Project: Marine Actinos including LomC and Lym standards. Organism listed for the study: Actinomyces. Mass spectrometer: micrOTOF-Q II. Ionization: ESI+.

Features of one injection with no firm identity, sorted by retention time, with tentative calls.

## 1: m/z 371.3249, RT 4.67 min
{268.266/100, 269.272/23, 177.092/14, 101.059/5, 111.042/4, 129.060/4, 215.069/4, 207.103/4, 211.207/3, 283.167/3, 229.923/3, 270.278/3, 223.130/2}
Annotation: Ion formula probably C21H43N2O3+. Estimated probability 0.73.
Peak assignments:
- 268.266 = C17H34NO+
- 177.092 = C11H13O2+
- 101.059 = C5H9O2+

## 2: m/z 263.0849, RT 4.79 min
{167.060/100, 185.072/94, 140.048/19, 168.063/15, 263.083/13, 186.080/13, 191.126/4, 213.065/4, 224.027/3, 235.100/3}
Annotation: Tentatively furan-2-yl(9H-pyrido[3,4-b]indol-1-yl)methanone, O=C(c1ccco1)c1nccc2c1[nH]c1ccccc12 (C16H10N2O2, [M+H]+).

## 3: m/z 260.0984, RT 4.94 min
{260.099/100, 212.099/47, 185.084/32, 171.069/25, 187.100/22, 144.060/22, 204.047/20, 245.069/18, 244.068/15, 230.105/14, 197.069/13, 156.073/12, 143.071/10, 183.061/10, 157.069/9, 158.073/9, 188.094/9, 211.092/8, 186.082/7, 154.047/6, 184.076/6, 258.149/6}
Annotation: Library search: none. Formula: undetermined.

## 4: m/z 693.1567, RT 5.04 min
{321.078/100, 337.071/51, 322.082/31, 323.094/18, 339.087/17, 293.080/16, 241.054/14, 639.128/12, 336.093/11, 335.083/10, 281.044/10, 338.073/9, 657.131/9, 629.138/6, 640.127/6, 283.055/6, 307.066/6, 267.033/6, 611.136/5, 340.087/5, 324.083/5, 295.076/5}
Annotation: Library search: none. Ranked ion formulas (unconfirmed): C33H29N2O15+, score 0.10.

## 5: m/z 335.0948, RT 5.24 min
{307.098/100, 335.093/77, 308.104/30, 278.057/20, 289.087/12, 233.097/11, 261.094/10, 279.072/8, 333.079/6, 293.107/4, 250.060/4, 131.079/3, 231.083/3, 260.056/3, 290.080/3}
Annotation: Ion formula probably C20H15O5+. Estimated probability 0.72.
Peak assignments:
- 335.093 = precursor
- 307.098 = C19H15O4+ (CO lost)
- 289.087 = C19H13O3+ (CH2O2 lost)
- 261.094 = C18H13O2+ (C2H2O3 lost)
- 233.097 = C17H13O+

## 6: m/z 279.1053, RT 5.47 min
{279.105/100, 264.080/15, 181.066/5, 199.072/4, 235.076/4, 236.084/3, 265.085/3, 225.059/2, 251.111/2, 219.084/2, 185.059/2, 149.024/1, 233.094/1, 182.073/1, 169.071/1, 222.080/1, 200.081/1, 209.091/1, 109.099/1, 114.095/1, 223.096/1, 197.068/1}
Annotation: Ion formula probably C18H15O3+. Estimated probability 0.74.
Peak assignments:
- 279.105 = precursor
- 235.076 = C16H11O2+ (C2H4O lost)
- 233.094 = C17H13O+ (CH2O2 lost)
- 185.059 = C12H9O2+ (C6H6O lost)
- 181.066 = C13H9O+ (C5H6O2 lost)
- 149.024 = C8H5O3+

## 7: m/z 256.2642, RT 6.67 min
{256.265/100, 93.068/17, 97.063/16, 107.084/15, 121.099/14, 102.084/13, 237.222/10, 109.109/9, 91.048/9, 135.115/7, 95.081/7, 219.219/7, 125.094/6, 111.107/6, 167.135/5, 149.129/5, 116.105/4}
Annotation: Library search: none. Ranked ion formulas (unconfirmed): C16H34NO+, score 0.18.

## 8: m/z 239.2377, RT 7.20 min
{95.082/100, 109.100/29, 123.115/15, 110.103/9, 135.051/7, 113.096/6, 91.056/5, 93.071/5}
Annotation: Ion formula probably C16H31O+. Much of the strong signal is not assigned to this ion.

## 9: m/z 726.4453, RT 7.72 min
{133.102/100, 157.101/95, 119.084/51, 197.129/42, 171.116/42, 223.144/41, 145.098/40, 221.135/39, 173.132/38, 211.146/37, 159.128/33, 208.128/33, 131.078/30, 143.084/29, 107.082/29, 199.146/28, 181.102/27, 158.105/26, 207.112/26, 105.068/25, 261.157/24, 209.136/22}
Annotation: Ion formula probably C38H64NO12+. Estimated probability 0.53.
Peak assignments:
- 221.135 = C17H17+
- 199.146 = C15H19+
- 181.102 = C14H13+
- 173.132 = C13H17+
- 171.116 = C13H15+
- 157.101 = C12H13+
- 143.084 = C11H11+
- 133.102 = C10H13+

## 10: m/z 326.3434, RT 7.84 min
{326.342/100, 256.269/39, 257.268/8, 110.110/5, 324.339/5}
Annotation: Ion formula probably C21H44NO+.

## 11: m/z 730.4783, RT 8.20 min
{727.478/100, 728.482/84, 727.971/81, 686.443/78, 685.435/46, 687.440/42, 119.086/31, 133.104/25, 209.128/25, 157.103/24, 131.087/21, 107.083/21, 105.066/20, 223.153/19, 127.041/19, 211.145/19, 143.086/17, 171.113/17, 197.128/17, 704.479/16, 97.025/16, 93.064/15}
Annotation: Ion formula probably C38H68NO12+. Much of the strong signal is not assigned to this ion.

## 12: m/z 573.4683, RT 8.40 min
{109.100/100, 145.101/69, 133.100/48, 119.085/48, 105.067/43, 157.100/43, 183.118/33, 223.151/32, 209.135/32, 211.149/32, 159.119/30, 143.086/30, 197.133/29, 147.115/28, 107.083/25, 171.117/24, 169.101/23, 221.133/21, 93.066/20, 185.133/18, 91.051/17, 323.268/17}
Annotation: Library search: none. Ranked ion formulas (unconfirmed): C35H61N2O4+, score 0.10.

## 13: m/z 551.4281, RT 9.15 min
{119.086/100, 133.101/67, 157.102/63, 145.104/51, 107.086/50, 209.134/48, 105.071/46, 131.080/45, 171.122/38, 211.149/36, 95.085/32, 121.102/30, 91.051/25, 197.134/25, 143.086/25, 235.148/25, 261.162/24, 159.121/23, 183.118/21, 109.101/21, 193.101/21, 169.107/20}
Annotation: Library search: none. Formula: undetermined. By mass alone: 131.080 C5H11N2O2+, 121.102 C9H13+.

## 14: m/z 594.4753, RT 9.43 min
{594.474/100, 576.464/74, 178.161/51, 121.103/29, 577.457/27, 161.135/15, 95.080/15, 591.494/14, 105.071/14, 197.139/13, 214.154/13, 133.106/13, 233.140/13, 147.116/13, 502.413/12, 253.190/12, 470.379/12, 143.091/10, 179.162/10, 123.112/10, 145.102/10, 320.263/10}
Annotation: Ion formula probably C35H64NO6+. Estimated probability 0.80.
Peak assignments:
- 594.474 = precursor
- 576.464 = C35H62NO5+ (H2O lost)
- 502.413 = C28H56NO6+ (C7H8 lost)
- 470.379 = C27H52NO5+
- 233.140 = C11H21O5+
- 178.161 = C12H20N+
- 147.116 = C11H15+
- 145.102 = C11H13+
- 121.103 = C9H13+
- 105.071 = C8H9+
